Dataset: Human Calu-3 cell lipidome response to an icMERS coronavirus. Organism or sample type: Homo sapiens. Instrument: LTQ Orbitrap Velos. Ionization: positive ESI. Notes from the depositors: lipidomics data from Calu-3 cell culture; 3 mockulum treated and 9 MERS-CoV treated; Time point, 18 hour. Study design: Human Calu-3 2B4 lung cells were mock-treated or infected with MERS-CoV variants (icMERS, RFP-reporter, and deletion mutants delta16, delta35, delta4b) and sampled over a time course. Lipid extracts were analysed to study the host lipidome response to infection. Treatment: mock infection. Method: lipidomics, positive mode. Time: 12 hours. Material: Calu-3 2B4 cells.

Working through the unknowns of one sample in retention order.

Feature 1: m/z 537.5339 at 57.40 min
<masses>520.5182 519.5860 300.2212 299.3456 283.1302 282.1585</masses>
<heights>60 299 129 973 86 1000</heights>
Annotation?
Tentative composition C34H69N2O2+. A better scan would help confirm this. Much of the strong signal is not assigned to this ion.

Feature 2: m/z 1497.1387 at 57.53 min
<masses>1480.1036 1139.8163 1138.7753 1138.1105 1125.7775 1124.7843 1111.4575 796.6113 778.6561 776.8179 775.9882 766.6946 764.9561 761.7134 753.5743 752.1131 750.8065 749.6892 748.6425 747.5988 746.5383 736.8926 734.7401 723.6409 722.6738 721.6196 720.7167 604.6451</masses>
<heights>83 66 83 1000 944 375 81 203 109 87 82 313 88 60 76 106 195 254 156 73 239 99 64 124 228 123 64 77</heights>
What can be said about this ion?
Tentative composition C82H164NO17P2+. A better scan would help confirm this.

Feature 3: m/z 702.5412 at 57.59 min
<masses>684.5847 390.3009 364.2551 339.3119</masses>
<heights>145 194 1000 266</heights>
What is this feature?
Tentative composition C39H77NO7P+.

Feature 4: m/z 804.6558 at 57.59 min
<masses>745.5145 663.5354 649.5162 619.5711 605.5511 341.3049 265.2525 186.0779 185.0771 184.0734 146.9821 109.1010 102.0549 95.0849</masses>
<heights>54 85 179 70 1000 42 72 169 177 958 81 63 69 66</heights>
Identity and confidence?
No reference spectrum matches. No formula scored well. By mass alone: 109.1010 C8H13+, 102.0549 C4H8NO2+.

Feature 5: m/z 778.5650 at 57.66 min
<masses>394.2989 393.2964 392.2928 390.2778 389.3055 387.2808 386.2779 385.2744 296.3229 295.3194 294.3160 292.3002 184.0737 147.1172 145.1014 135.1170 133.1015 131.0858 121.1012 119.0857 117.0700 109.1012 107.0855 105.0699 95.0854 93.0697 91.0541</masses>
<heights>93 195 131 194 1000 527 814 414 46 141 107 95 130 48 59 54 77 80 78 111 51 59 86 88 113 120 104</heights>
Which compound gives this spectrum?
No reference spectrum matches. No formula scored well. By mass alone: 145.1014 C11H13+, 135.1170 C10H15+, 133.1015 C10H13+, 131.0858 C10H11+, 121.1012 C9H13+, 119.0857 C9H11+, 117.0700 C9H9+, 109.1012 C8H13+, 107.0855 C8H11+, 105.0699 C8H9+, 95.0854 C7H11+, 93.0697 C7H9+, 91.0541 C7H7+.

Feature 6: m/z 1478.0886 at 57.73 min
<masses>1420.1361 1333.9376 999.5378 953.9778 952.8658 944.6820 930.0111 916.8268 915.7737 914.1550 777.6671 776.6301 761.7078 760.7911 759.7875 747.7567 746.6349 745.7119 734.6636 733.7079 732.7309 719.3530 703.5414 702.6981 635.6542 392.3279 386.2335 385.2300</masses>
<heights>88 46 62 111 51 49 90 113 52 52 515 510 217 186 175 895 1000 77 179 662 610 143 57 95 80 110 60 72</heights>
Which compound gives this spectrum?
Tentative composition C82H156N2NaO14P2+. This ion alone may not settle the call. Much of the strong signal is not assigned to this ion.

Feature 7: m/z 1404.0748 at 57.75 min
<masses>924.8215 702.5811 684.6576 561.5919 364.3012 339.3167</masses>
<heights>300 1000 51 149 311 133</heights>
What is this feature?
Tentative composition C78H153N2O14P2+. This ion alone may not settle the call. Much of the strong signal is not assigned to this ion.

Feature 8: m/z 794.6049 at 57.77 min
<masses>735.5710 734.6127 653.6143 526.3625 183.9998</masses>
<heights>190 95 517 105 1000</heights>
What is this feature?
Tentatively the lipid PC 38:3 (C46H86NO8P, [M+H-H2O]+). A better scan would help confirm this. Estimated probability 0.65.
Peaks:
  183.9998 C3H7NO6P+
  735.5710 C44H80O6P+ loss of C2H5NO
